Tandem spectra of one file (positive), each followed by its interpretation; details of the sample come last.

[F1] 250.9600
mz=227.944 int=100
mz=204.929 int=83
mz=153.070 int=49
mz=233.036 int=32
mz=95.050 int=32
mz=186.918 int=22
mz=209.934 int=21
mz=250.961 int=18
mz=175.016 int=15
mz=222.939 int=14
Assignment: Reads as inorganic or metal-containing ion. Estimated probability 0.80. RT 15.9 min.

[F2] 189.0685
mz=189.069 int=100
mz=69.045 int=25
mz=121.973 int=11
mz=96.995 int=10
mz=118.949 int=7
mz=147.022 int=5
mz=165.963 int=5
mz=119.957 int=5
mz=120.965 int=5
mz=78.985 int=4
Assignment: Mass differences fit C3H6 to 147.022. Small ions: 69.045 C3H5N2+. No confident formula. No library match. RT 15.1 min.

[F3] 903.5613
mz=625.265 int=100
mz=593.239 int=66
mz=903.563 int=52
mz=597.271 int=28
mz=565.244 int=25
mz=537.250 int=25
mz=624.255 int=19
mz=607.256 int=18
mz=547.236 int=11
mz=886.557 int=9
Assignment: Likely formula C55H74N4O7 ([M+H]+, ion C55H75N4O7+). Estimated probability 0.93. RT 16.8 min.
Assigned peaks: 903.563 = precursor; 607.256 = C35H35N4O6+; 597.271 = C34H37N4O6+; 593.239 = C34H33N4O6+; 547.236 = C33H31N4O4+

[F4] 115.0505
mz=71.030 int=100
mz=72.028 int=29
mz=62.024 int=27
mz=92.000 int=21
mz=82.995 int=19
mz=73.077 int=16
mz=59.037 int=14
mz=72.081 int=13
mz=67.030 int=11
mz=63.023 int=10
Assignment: Small ions: 67.030 C3H3N2+, 63.023 C5H3+. No confident formula. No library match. RT 15.3 min.

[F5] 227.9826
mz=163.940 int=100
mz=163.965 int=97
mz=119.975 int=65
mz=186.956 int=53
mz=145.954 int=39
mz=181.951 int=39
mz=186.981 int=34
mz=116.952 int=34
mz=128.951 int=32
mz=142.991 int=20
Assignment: Reads as inorganic or metal-containing ion. Estimated probability 0.80. RT 16.3 min.

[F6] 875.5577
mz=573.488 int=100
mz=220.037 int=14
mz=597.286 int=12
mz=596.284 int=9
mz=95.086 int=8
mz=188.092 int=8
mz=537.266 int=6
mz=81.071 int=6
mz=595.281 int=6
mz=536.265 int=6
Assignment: Small ions: 95.086 C7H11+, 81.071 C6H9+. No confident formula. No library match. RT 15.5 min.

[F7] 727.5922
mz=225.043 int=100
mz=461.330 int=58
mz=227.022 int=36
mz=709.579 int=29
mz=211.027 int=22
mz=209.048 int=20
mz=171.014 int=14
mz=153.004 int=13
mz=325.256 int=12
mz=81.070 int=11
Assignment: Small ions: 81.070 C6H9+. No confident formula. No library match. RT 16.9 min.

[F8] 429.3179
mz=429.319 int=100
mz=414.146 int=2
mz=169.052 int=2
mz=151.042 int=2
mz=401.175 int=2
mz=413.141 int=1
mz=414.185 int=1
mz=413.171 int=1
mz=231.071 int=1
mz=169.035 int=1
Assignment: Tentative composition C22H46NaO6+. Another ion of the same compound would help confirm this. RT 15.9 min.

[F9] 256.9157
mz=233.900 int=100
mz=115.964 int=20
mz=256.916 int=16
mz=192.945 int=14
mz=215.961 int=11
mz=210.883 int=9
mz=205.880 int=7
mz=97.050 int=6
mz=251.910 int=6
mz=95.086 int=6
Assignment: Reads as inorganic or metal-containing ion. Estimated probability 0.80. RT 15.6 min.

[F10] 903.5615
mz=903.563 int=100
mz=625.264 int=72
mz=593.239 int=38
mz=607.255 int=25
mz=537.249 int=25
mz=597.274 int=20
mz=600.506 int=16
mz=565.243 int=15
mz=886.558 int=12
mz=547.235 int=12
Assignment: Likely formula C55H74N4O7 ([M+H]+, ion C55H75N4O7+). RT 15.8 min.

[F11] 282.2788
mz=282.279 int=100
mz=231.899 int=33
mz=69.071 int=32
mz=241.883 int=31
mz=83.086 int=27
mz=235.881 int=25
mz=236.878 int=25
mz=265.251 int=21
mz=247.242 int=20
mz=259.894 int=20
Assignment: Ion formula C18H36NO+; adduct and structure open. This scan alone may not settle the call. RT 15.1 min.

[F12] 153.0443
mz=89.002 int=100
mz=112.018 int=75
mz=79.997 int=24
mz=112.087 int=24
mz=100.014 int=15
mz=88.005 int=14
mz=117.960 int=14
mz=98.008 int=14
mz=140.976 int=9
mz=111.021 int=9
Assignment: No confident formula. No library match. RT 16.7 min.

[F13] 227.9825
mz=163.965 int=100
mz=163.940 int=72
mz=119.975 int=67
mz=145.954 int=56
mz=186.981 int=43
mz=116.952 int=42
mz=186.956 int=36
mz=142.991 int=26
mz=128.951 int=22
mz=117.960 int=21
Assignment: Reads as inorganic or metal-containing ion. Estimated probability 0.80. RT 16.9 min.

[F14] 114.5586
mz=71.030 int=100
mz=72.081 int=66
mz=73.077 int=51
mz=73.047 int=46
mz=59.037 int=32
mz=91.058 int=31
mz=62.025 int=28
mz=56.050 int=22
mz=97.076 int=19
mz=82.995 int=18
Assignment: No confident formula. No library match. RT 16.2 min.

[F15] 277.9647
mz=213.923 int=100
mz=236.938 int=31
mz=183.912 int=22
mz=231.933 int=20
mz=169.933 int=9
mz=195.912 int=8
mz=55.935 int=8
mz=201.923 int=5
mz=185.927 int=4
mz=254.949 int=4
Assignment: Reads as inorganic or metal-containing ion. Estimated probability 0.80. RT 15.8 min.

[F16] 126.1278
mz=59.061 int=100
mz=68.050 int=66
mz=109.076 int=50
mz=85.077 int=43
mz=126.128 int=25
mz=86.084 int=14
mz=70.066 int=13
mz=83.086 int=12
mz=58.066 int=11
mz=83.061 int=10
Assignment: Likely formula C8H15N ([M+H]+, ion C8H16N+). RT 16.4 min.

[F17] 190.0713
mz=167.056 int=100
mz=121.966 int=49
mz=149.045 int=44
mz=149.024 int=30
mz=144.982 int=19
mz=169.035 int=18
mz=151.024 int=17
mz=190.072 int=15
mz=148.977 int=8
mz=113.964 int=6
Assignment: Likely magnesium adduct ion: MgC9H12NO2+. Estimated probability 0.96. RT 14.7 min.

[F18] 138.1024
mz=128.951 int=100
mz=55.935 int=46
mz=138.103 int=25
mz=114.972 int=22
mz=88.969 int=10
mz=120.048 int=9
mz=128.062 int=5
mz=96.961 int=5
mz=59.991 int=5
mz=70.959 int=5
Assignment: Ion formula C7H12N3+; adduct and structure open. This scan alone may not settle the call. Much of the strong signal is not assigned to this ion. RT 15.2 min.

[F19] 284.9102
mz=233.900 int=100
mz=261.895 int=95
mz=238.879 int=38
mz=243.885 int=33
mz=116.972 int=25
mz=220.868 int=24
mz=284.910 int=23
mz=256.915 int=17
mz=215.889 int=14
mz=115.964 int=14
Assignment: Reads as inorganic or metal-containing ion. Estimated probability 0.80. RT 16.8 min.

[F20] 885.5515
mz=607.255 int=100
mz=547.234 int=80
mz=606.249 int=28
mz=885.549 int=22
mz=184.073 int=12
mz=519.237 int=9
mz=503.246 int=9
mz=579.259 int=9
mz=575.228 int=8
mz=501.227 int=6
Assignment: Tentative composition C55H73N4O6+. Estimated probability 0.84. RT 16.1 min.
Assigned peaks: 885.549 = precursor; 606.249 = C35H34N4O6+•; 547.234 = C33H31N4O4+

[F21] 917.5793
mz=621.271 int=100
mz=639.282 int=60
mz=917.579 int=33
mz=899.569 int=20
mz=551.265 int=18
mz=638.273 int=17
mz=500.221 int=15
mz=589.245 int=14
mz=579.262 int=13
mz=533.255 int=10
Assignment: Tentative composition C56H77N4O7+. Estimated probability 0.53. RT 16.6 min.
Assigned peaks: 917.579 = precursor; 899.569 = C56H75N4O6+; 639.282 = C36H39N4O7+; 638.273 = C36H38N4O7+•; 621.271 = C36H37N4O6+; 589.245 = C35H33N4O5+; 579.262 = C34H35N4O5+; 551.265 = C30H37N3O7+•; 500.221 = C29H30N3O5+

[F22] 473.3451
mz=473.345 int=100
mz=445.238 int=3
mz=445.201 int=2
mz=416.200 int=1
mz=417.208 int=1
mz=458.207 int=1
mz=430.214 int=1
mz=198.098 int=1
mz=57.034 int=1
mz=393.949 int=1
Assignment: Tentative composition C24H50NaO7+. Another ion of the same compound would help confirm this. RT 15.8 min.

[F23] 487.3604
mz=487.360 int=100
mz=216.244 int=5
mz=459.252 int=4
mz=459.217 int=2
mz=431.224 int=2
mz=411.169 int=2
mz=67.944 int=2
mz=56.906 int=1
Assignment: Ion formula C25H52NaO7+; adduct and structure open. Another ion of the same compound would help confirm this. RT 16.7 min.

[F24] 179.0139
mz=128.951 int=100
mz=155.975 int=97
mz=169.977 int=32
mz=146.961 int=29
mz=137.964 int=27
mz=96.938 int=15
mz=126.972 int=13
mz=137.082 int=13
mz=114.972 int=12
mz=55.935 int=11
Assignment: Reads as inorganic or metal-containing ion. Estimated probability 0.80. RT 15.9 min.

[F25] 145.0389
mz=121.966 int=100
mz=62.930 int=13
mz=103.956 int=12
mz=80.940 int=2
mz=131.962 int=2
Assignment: Reads as inorganic or metal-containing ion. Estimated probability 0.80. RT 15.5 min.

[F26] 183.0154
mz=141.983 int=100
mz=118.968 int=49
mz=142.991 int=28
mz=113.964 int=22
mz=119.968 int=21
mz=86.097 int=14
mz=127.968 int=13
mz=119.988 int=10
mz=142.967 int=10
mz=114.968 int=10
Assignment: Reads as inorganic or metal-containing ion. Estimated probability 0.80. RT 15.1 min.

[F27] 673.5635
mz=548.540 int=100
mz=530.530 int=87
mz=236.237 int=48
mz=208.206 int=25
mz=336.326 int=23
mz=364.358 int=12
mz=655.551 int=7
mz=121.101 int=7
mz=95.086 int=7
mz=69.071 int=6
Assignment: Likely formula C38H77N2O5P ([M+H]+, ion C38H78N2O5P+). Estimated probability 0.83. RT 16.9 min.
Assigned peaks: 548.540 = C36H70NO2+; 530.530 = C36H68NO+; 364.358 = C24H46NO+; 236.237 = C16H30N+; 208.206 = C14H26N+; 121.101 = C9H13+; 95.086 = C7H11+; 69.071 = C5H9+
Possible structures for C38H77N2O5P [M+H]+ (probability): CCCCCCCCCCCC=CC(O)C(COP(=O)(O)CCN)NC(=O)CCCCCCCCCCCCCCCCCCC (in silico) (0.15); CCCCCCCCCC=CC(O)C(COP(=O)(O)CCN)NC(=O)CCCCCCCCCCCCCCCCCCCCC (in silico) (0.03); something else (0.82)

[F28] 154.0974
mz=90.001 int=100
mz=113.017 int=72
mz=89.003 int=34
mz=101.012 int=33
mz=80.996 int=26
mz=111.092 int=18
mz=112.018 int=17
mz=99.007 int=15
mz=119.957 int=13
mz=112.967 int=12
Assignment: Likely formula C7H11N3O ([M+H]+, ion C7H12N3O+). Much of the strong signal is not assigned to this ion. RT 16.2 min.

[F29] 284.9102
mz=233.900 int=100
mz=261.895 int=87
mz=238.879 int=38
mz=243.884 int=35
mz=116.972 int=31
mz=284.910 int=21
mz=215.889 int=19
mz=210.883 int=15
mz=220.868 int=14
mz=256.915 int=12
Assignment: Reads as inorganic or metal-containing ion. Estimated probability 0.80. RT 15.0 min.

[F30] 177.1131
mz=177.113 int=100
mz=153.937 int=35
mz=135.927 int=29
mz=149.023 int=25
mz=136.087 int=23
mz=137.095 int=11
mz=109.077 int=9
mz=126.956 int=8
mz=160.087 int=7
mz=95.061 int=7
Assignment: Ion formula C9H13N4+; adduct and structure open. Another ion of the same compound would help confirm this. RT 16.4 min.

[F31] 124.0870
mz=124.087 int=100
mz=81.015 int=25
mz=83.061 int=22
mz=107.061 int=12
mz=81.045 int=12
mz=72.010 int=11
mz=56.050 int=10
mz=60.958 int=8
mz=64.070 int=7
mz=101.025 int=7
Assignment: Ion formula C6H10N3+; adduct and structure open. Estimated probability 0.94. RT 15.0 min.
Assigned peaks: 124.087 = precursor; 107.061 = C6H7N2+; 83.061 = C4H7N2+; 81.045 = C4H5N2+; 56.050 = C3H6N+

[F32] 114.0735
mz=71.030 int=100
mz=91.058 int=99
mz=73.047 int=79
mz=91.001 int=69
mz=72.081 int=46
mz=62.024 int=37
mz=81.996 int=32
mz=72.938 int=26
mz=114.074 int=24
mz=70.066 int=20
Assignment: No confident formula. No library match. RT 15.9 min.

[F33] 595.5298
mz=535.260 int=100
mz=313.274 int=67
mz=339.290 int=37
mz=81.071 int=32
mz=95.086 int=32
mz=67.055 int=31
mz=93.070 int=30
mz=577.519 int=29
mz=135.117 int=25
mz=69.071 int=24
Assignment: Ion formula C37H71O5+; adduct and structure open. Class: Glycerolipids. Estimated probability 0.99. RT 16.9 min.
Assigned peaks: 577.519 = C37H69O4+; 339.290 = C21H39O3+; 313.274 = C19H37O3+; 135.117 = C10H15+; 95.086 = C7H11+; 93.070 = C7H9+; 81.071 = C6H9+; 69.071 = C5H9+; 67.055 = C5H7+

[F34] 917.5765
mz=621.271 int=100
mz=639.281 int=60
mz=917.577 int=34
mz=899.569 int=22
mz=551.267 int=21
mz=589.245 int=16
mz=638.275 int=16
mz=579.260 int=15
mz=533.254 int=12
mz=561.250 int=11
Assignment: Tentative composition C56H77N4O7+. Estimated probability 0.53. RT 16.0 min.
Assigned peaks: 917.577 = precursor; 899.569 = C56H75N4O6+; 639.281 = C36H39N4O7+; 638.275 = C36H38N4O7+•; 621.271 = C36H37N4O6+; 589.245 = C35H33N4O5+; 579.260 = C34H35N4O5+; 561.250 = C34H33N4O4+; 551.267 = C33H35N4O4+

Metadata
Mass spectrometer: Q Exactive
Method: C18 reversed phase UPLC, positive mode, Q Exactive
Run type: blank
Study: Massive Cotton pos gutcontent faeces
